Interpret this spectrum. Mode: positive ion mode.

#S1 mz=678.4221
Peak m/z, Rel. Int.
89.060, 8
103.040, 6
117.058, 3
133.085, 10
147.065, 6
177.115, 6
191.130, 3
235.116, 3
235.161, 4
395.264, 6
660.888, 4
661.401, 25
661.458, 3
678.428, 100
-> Losses from the precursor: NH3 to 661.401. Low-mass fragments fit 103.040 C4H7O3+, 89.060 C4H9O2+. Possible markers: 89.060 (polyethylene glycol unit). Observed at 3.6 min.

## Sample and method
Species: Homo sapiens
MS platform: Q-Tof Premier
Study design: Serum metabolomics of human samples analysed by LC-MS on a Q-Tof Premier.
Sample metadata: method: Q-Tof Premier; material: serum
Dataset: serum metabolomics
MassIVE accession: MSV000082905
